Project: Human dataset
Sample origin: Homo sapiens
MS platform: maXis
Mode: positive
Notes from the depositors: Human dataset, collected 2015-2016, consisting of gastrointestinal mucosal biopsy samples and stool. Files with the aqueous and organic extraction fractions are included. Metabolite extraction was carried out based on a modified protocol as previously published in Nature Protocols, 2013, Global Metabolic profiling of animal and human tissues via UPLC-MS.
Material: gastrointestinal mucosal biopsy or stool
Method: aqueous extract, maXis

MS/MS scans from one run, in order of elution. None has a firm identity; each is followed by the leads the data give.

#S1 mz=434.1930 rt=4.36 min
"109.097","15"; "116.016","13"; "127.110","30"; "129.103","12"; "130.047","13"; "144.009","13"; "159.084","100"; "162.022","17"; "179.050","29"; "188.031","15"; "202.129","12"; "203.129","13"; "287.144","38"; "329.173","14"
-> Tentative composition C17H34NNaO8P+. The call may need more than this one scan. Some main peaks are unassigned, so the spectrum may be mixed.

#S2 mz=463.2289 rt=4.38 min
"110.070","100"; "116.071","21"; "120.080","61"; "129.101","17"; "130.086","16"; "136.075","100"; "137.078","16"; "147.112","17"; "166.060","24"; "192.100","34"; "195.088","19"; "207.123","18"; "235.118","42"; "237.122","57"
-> Small ions: 120.080 C8H10N+, 116.071 C5H10NO2+. Formula: undetermined. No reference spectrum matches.

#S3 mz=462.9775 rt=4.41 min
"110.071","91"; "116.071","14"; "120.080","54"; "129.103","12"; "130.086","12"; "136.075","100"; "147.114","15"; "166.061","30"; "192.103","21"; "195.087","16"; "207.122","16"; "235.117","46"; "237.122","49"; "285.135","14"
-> Small ions: 120.080 C8H10N+, 116.071 C5H10NO2+. Formula: undetermined. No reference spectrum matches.
